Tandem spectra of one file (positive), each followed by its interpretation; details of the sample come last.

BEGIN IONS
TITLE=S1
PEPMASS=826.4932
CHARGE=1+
67.0550 142 C5H7+
69.0706 156 C5H9+
79.0548 176 C6H7+
81.0704 265 C6H9+
91.0547 163 C7H7+
93.0703 145 C7H9+
95.0860 107 C7H11+
105.0702 150 C8H9+
107.0858 135 C8H11+
109.0651 107 C7H9O+
119.0856 130 C9H11+
217.1591 156 C15H21O+
245.1532 342 C16H21O2+
263.1635 98
275.2001 407 C18H27O2+
349.2366 161
593.3839 117
611.3931 999
612.3977 171
629.4047 801 C37H57O8+
630.4103 119
647.4157 281 C37H59O9+
END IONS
Ion C43H72NO14+, likely [M+NH4]+ of C43H68O14; structure open. Confidence 0.83. Elutes at 553 s.

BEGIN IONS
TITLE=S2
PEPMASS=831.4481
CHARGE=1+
66.0110 23 C4H2O+•
74.9741 20
100.8914 22
505.2411 103 C25H38NaO9+
567.2784 39 C27H44NaO11+
831.4498 999 C43H68NaO14+ precursor
END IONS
Best ion formula, uncertain: C43H68NaO14+. Confidence 0.88. Elutes at 536 s.
Ranked candidates for C43H68O14 [M+Na]+: Spinasaponin A Methyl Ester, COC(=O)C1OC(OC2CCC3(C)C(CCC4(C)C3CC=C3C5CC(C)(C)CCC5(C(=O)O)CCC34C)C2(C)C)C(O)C(OC2OC(CO)C(O)C(O)C2O)C1O, p=0.06 | Chikusetsusaponin-IVa methyl ester, COC(=O)C1OC(OC2CCC3(C)C(CCC4(C)C3CC=C3C5CC(C)(C)CCC5(C(=O)OC5OC(CO)C(O)C(O)C5O)CCC34C)C2(C)C)C(O)C(O)C1O, p=0.04 | CC(=O)OC1C(OC2CCC3(C)C(CCC4(C)C3CC=C3C5C(C(=O)OC6OC(CO)C(O)C(O)C6O)(CCC(C)C5(C)O)CCC34C)C2(C)C)OCC(O)C1O, p=0.04 | none of these, p=0.86

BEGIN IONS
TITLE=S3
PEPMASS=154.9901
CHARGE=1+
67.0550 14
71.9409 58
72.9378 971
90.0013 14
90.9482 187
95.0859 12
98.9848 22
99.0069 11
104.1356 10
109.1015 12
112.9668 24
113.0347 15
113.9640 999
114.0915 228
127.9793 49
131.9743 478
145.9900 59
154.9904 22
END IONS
Reads as inorganic or metal-containing ion. Confidence 0.80. Elutes at 547 s.

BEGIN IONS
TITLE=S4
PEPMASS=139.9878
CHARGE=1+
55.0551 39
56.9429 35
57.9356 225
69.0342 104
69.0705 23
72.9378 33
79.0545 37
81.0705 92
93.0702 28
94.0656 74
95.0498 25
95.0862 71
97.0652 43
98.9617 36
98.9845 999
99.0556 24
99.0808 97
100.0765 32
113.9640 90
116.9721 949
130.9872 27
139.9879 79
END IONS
Not annotated. Elutes at 547 s.

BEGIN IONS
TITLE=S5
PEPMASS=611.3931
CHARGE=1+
55.0550 62 C4H7+
67.0550 103 C5H7+
69.0706 51 C5H9+
79.0547 93 C6H7+
81.0703 135 C6H9+
91.0545 112 C7H7+
93.0702 87 C7H9+
95.0498 60 C6H7O+
95.0860 53 C7H11+
105.0701 105 C8H9+
107.0497 64 C7H7O+
117.0703 60 C9H9+
119.0854 100 C9H11+
131.0854 78 C10H11+
145.1015 61 C11H13+
149.0959 53 C10H13O+
161.0963 67 C11H13O+
163.1118 94 C11H15O+
273.1841 237
321.2055 111 C19H29O4+
593.3831 102 C37H53O6+ (H2O lost)
611.3937 999 C37H55O7+ precursor
END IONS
Best ion formula, uncertain: C37H55O7+. Confidence 0.54. Elutes at 535 s.

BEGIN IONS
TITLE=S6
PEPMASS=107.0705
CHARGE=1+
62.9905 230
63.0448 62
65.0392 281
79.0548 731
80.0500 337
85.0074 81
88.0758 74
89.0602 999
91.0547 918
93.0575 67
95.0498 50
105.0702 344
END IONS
[M+H]+ of C4H10O3, probably Diethylene glycol, OCCOCCO. Elutes at 543 s.

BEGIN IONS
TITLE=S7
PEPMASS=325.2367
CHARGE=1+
55.0550 135 C4H7+
59.0498 72 C3H7O+
67.0550 259 C5H7+
69.0706 126 C5H9+
79.0548 203 C6H7+
81.0705 284 C6H9+
91.0545 69 C7H7+
93.0703 205 C7H9+
95.0860 197 C7H11+
105.0703 67 C8H9+
107.0858 166 C8H11+
109.1015 74 C8H13+
121.1011 160 C9H13+
131.0857 68 C10H11+
135.1165 223 C10H15+
149.1326 125 C11H17+
215.1795 280 C16H23+
233.1892 478
284.2950 999
285.2981 61
293.2114 142 C18H29O3+ (CH4O lost)
325.2413 385 C19H33O4+ precursor
END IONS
Composition C19H33O4+; not identified further. Confidence 0.99. Elutes at 541 s.

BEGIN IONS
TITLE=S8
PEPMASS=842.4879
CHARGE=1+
67.0549 212 C5H7+
69.0706 250 C5H9+
79.0549 342 C6H7+
81.0704 464 C6H9+
91.0548 274 C7H7+
93.0703 332 C7H9+
95.0862 165 C7H11+
105.0701 262 C8H9+
107.0861 200 C8H11+
109.0656 191 C7H9O+
117.0702 167 C9H9+
119.0856 197 C9H11+
131.0854 180 C10H11+
135.0803 199 C9H11O+
245.1536 230 C16H21O2+
275.2000 827
349.2369 354 C21H33O4+
611.3946 314
627.3900 186
645.4003 623 C37H57O9+
663.4089 999
664.4116 149
END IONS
Best ion formula, uncertain: C43H72NO15+. Confidence 0.70. Elutes at 564 s.

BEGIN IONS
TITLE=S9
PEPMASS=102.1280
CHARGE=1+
56.0502 6
57.0343 7
58.0659 48 C3H8N+ (C3H8 lost)
60.0452 118
61.0402 6
61.0485 7
72.0814 22 C4H10N+ (C2H6 lost)
74.0606 17
74.0970 135 C4H12N+ (C2H4 lost)
85.0289 48
102.1281 999 C6H16N+ precursor
END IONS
[M+H]+ of C6H15N, probably Triethylamine, CCN(CC)CC. Likely class: Organonitrogen compounds. Confidence 0.81. Elutes at 560 s.
Ranked candidates for C6H15N [M+H]+: Triethylamine, CCN(CC)CC, p=0.81 | none of these, p=0.19

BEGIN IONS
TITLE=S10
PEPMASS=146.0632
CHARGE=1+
53.0394 56 C4H5+ (C2H7NOS lost)
54.0346 45 C3H4N+ (C3H8OS lost)
55.0551 999 C4H7+ (C2H5NOS lost)
58.9958 76 C2H3S+ (C4H9NO lost)
61.0114 643 C2H5S+ (C4H7NO lost)
62.9299 101
64.9280 109
65.0063 298 CH5OS+ (C5H7N lost)
67.0549 34
70.0658 79 C4H8N+ (C2H4OS lost)
75.0270 144 C3H7S+ (C3H5NO lost)
81.0341 160 C5H5O+ (CH7NS lost)
82.0657 615 C5H8N+ (CH4OS lost)
87.0268 605 C4H7S+ (C2H5NO lost)
98.0604 407 C5H8NO+ (CH4S lost)
101.0423 547 C5H9S+ (CH3NO lost)
118.0653 110
121.9663 339
122.0196 41
123.9645 389
129.0369 159 C6H9OS+ (NH3 lost)
146.0633 573 C6H12NOS+ precursor
END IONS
[M+H]+ of C6H11NOS; best candidate, uncertain: 5-methylsulfinylpentyl nitrile, C[S+]([O-])CCCCC#N. Confidence 0.54. Elutes at 541 s.
Ranked candidates for C6H11NOS [M+H]+: 5-methylsulfinylpentyl nitrile, C[S+]([O-])CCCCC#N, p=0.54 | none of these, p=0.46

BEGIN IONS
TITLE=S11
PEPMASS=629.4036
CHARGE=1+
55.0550 132 C4H7+
67.0549 155 C5H7+
79.0547 260 C6H7+
81.0704 532 C6H9+
91.0547 227 C7H7+
93.0703 202 C7H9+
95.0493 168 C6H7O+
105.0703 153 C8H9+
107.0858 152 C8H11+
119.0857 189 C9H11+
131.0856 155 C10H11+
145.1012 153 C11H13+
149.0959 116 C10H13O+
163.1114 172 C11H15O+
247.1689 152 C16H23O2+
265.1787 137
273.1841 199
291.1948 333
321.2057 306 C19H29O4+
611.3935 999 C37H55O7+ (H2O lost)
612.3984 230
629.4044 665 C37H57O8+ precursor
END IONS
Best ion formula, uncertain: C37H57O8+. Confidence 0.78. Elutes at 535 s.

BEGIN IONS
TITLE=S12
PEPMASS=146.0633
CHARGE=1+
53.0394 47 C4H5+ (C2H7NOS lost)
55.0551 999 C4H7+ (C2H5NOS lost)
56.0501 42 C3H6N+ (C3H6OS lost)
58.9959 79 C2H3S+ (C4H9NO lost)
61.0114 694 C2H5S+ (C4H7NO lost)
62.9298 120
64.9279 110
65.0063 320 CH5OS+ (C5H7N lost)
67.0549 47 C5H7+ (CH5NOS lost)
70.0658 118 C4H8N+ (C2H4OS lost)
75.0270 169 C3H7S+ (C3H5NO lost)
81.0341 172 C5H5O+ (CH7NS lost)
82.0657 613 C5H8N+ (CH4OS lost)
87.0268 606 C4H7S+ (C2H5NO lost)
98.0604 457 C5H8NO+ (CH4S lost)
101.0423 619 C5H9S+ (CH3NO lost)
105.9544 42
118.0652 103
121.9663 366
123.9645 358
129.0368 206 C6H9OS+ (NH3 lost)
146.0632 568 C6H12NOS+ precursor
END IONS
[M+H]+ of C6H11NOS; best candidate, uncertain: 5-methylsulfinylpentyl nitrile, C[S+]([O-])CCCCC#N. Confidence 0.64. Elutes at 553 s.
Ranked candidates for C6H11NOS [M+H]+: 5-methylsulfinylpentyl nitrile, C[S+]([O-])CCCCC#N, p=0.64 | none of these, p=0.36

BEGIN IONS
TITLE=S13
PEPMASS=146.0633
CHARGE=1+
53.0394 71 C4H5+ (C2H7NOS lost)
55.0186 43 C3H3O+ (C3H9NS lost)
55.0551 999 C4H7+ (C2H5NOS lost)
56.0503 40
57.0707 42 C4H9+ (C2H3NOS lost)
58.9958 67 C2H3S+ (C4H9NO lost)
61.0115 678 C2H5S+ (C4H7NO lost)
62.9298 127
64.9280 143
65.0063 372 CH5OS+ (C5H7N lost)
70.0660 111 C4H8N+ (C2H4OS lost)
75.0270 166 C3H7S+ (C3H5NO lost)
81.0341 161 C5H5O+ (CH7NS lost)
82.0657 678 C5H8N+ (CH4OS lost)
87.0268 625 C4H7S+ (C2H5NO lost)
98.0605 432 C5H8NO+ (CH4S lost)
101.0424 488 C5H9S+ (CH3NO lost)
118.0651 87
121.9663 361
123.9645 443
129.0369 212 C6H9OS+ (NH3 lost)
146.0634 625 C6H12NOS+ precursor
END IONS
[M+H]+ of C6H11NOS; best candidate, uncertain: 5-methylsulfinylpentyl nitrile, C[S+]([O-])CCCCC#N. Confidence 0.64. Elutes at 566 s.
Ranked candidates for C6H11NOS [M+H]+: 5-methylsulfinylpentyl nitrile, C[S+]([O-])CCCCC#N, p=0.64 | none of these, p=0.36

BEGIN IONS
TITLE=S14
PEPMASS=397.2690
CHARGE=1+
55.0551 33 C4H7+
57.0707 32 C4H9+
67.0548 20 C5H7+
69.0343 9
69.0706 143 C5H9+
70.0294 19 C3H4NO+
73.0654 177 C4H9O+
81.0705 7
84.0813 51 C5H10N+
85.0653 98 C5H9O+
110.0603 10
112.0760 80 C6H10NO+
114.0917 28 C6H12NO+
128.0706 20 C6H10NO2+
184.1331 92 C10H18NO2+
212.1280 184 C11H18NO3+
213.1306 7
241.1549 6
295.2012 41 C16H27N2O3+
325.2118 427 C17H29N2O4+ (C4H8O lost)
326.2157 47
397.2693 999 C21H37N2O5+ precursor
END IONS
Best ion formula, uncertain: C21H37N2O5+. Confidence 0.59. Elutes at 568 s.

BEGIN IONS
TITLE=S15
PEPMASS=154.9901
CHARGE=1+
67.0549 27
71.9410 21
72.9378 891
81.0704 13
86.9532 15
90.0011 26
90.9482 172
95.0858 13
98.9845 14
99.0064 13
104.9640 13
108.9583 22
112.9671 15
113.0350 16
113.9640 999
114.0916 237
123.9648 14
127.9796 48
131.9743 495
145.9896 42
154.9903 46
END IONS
Reads as inorganic or metal-containing ion. Confidence 0.80. Elutes at 559 s.

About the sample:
This injection: run type: pooled QC
Dataset: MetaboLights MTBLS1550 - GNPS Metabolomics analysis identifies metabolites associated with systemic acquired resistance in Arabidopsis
Tags: GNPS Metabolomics MetaboLights
